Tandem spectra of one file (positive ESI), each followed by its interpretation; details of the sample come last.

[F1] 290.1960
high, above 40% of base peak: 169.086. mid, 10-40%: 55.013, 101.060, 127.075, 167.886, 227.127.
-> Ion C14H28NO5+, likely [M+NH4]+ of C14H24O5; structure open. Much of the strong signal is not assigned to this ion. The spectrum may be mixed. RT 1745 s. Energy setting: 30.

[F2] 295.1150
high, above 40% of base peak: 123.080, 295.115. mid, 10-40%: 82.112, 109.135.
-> Composition C13H20NaO6+; not identified further. Another ion of the same compound would help confirm this. The spectrum may be mixed. RT 1746 s. Energy setting: 30.

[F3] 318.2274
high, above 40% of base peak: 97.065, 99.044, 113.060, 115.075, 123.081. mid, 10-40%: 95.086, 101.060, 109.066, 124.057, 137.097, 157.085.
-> Ion formula probably C16H32NO5+. Confidence 0.83. The spectrum may be mixed. RT 1744 s. Energy setting: 30.
Assigned peaks: 95.086 C7H11+ | 97.065 C6H9O+ | 99.044 C5H7O2+ | 101.060 C5H9O2+ | 109.066 C7H9O+ | 113.060 C6H9O2+ | 115.075 C6H11O2+ | 123.081 C8H11O+ | 157.085 C8H13O3+

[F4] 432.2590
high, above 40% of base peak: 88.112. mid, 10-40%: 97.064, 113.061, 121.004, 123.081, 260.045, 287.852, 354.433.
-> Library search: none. Formula: undetermined. Low-mass fragments fit 97.064 C6H9O+, 88.112 C5H14N+. The spectrum may be mixed. RT 1745 s. Energy setting: 30.

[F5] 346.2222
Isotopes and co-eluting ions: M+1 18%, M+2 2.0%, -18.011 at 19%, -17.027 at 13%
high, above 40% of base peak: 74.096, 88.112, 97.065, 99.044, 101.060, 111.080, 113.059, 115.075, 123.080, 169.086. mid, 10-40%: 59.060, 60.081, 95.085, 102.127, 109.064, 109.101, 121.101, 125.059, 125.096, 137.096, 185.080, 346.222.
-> Ion formula probably C17H32NO6+. A better scan would help confirm this. Confidence 0.88. RT 1745 s. Energy setting: 30.
Assigned peaks: 60.081 C3H10N+ | 74.096 C4H12N+ | 88.112 C5H14N+ | 95.085 C7H11+ | 97.065 C6H9O+ | 99.044 C5H7O2+ | 101.060 C5H9O2+ | 102.127 C6H16N+ | 109.064 C7H9O+ | 109.101 C8H13+ | 111.080 C7H11O+ | 113.059 C6H9O2+ | 115.075 C6H11O2+ | 121.101 C9H13+ | 123.080 C8H11O+ | 125.059 C7H9O2+ | 125.096 C8H13O+ | 137.096 C9H13O+ | 169.086 C9H13O3+ | 185.080 C9H13O4+ | 346.222 C17H32NO6+ precursor

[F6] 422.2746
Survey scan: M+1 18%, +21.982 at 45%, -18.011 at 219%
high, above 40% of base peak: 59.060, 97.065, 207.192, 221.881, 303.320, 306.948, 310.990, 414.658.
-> Ion formula probably C20H40NO8+. Another ion of the same compound would help confirm this. Much of the strong signal is not assigned to this ion. RT 1744 s. Energy setting: 30.

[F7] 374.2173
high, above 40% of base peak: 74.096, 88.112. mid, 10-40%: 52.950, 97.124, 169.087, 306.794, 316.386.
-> Ion formula probably C18H32NO7+. A better scan would help confirm this. Confidence 0.85. The spectrum may be mixed. RT 1747 s. Energy setting: 30.
Assigned peaks: 74.096 C4H12N+ | 88.112 C5H14N+

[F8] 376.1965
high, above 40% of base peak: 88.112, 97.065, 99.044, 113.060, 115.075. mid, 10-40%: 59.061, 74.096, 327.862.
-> Ion formula probably C17H30NO8+. Confidence 0.85. The spectrum may be mixed. RT 1744 s. Energy setting: 30.
Assigned peaks: 97.065 C6H9O+ | 99.044 C5H7O2+ | 113.060 C6H9O2+ | 115.075 C6H11O2+

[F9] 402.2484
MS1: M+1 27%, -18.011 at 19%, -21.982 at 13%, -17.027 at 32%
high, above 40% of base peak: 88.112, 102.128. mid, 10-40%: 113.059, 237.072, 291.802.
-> Ion formula probably C20H36NO7+. Confidence 0.52. RT 1747 s. Energy setting: 30.
Assigned peaks: 88.112 C5H14N+ | 102.128 C6H16N+ | 113.059 C6H9O2+

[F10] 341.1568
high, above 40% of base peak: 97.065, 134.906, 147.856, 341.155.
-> Ion formula probably C15H26NaO7+. Another ion of the same compound would help confirm this. The spectrum may be mixed. RT 1744 s. Energy setting: 30.

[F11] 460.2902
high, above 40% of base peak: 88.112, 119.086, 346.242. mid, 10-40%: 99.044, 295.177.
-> Ion formula probably C23H42NO8+. A better scan would help confirm this. Confidence 0.86. The spectrum may be mixed. RT 1747 s. Energy setting: 30.
Assigned peaks: 88.112 C5H14N+ | 99.044 C5H7O2+ | 119.086 C9H11+ | 295.177 C16H25NO4+•

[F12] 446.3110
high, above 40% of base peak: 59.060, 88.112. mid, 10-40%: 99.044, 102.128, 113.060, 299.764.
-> Ion formula probably C23H44NO7+. A better scan would help confirm this. Confidence 0.72. The spectrum may be mixed. RT 1744 s. Energy setting: 30.
Assigned peaks: 88.112 C5H14N+ | 99.044 C5H7O2+ | 102.128 C6H16N+ | 113.060 C6H9O2+

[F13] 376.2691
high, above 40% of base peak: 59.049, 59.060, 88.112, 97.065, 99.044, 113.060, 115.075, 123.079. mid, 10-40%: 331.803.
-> Ion formula probably C19H38NO6+. A better scan would help confirm this. Confidence 0.79. The spectrum may be mixed. RT 1746 s. Energy setting: 30.
Assigned peaks: 59.049 C3H7O+ | 88.112 C5H14N+ | 97.065 C6H9O+ | 99.044 C5H7O2+ | 113.060 C6H9O2+ | 115.075 C6H11O2+ | 123.079 C8H11O+

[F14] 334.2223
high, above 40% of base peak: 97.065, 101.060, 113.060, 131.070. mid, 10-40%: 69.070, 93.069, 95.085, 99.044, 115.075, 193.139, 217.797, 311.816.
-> Ion C16H32NO6+, likely [M+NH4]+ of C16H28O6; structure open. Confidence 0.73. The spectrum may be mixed. RT 1747 s. Energy setting: 30.
Assigned peaks: 69.070 C5H9+ | 93.069 C7H9+ | 95.085 C7H11+ | 97.065 C6H9O+ | 99.044 C5H7O2+ | 101.060 C5H9O2+ | 113.060 C6H9O2+ | 115.075 C6H11O2+ | 131.070 C6H11O3+

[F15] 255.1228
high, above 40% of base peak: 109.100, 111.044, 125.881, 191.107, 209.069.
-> Ion formula probably C13H19O5+. A better scan would help confirm this. Confidence 0.71. The spectrum may be mixed. RT 1744 s. Energy setting: 30.
Assigned peaks: 109.100 C8H13+ | 111.044 C6H7O2+ | 191.107 C12H15O2+ (loss of CH2O2 + H2O)

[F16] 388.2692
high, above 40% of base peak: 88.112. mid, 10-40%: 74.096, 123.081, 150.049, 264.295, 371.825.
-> Ion formula probably C20H38NO6+. A better scan would help confirm this. Confidence 0.77. The spectrum may be mixed. RT 1744 s. Energy setting: 30.
Assigned peaks: 74.096 C4H12N+ | 88.112 C5H14N+

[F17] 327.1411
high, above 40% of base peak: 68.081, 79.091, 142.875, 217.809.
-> Ion formula probably C14H24NaO7+. Another ion of the same compound would help confirm this. Much of the strong signal is not assigned to this ion. The spectrum may be mixed. RT 1745 s. Energy setting: 30.

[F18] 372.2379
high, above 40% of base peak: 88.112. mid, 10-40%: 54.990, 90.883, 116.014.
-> Ion formula probably C19H34NO6+. A better scan would help confirm this. Confidence 0.83. The spectrum may be mixed. RT 1744 s. Energy setting: 30.
Assigned peaks: 88.112 C5H14N+

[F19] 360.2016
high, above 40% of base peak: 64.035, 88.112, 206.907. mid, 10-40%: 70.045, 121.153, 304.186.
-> Ion formula probably C17H30NO7+. A better scan would help confirm this. Much of the strong signal is not assigned to this ion. The spectrum may be mixed. RT 1747 s. Energy setting: 30.

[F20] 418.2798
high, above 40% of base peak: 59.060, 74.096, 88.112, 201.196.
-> Ion formula probably C21H40NO7+. A better scan would help confirm this. Confidence 0.90. The spectrum may be mixed. RT 1745 s. Energy setting: 30.
Assigned peaks: 74.096 C4H12N+ | 88.112 C5H14N+

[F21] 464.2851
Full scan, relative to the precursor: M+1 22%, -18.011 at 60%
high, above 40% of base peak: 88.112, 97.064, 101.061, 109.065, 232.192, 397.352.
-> Ion formula probably C22H42NO9+. Another ion of the same compound would help confirm this. Confidence 0.59. RT 1747 s. Energy setting: 30.
Assigned peaks: 88.112 C5H14N+ | 97.064 C6H9O+ | 109.065 C7H9O+

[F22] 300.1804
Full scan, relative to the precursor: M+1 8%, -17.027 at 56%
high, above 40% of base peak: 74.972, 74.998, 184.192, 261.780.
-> Ion formula probably C15H26NO5+. A better scan would help confirm this. Much of the strong signal is not assigned to this ion. RT 1745 s. Energy setting: 30.

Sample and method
Sample origin: Caenorhabditis elegans
MS platform: Thermo Orbitrap ID-X Tribrid
Material: whole worms (day 1 adults)
Time: day 1 adult
Medium: NGM plates with OP50, 51 mM NaCl
Genotype: wild type
Method: positive mode lipidomics, C18
Run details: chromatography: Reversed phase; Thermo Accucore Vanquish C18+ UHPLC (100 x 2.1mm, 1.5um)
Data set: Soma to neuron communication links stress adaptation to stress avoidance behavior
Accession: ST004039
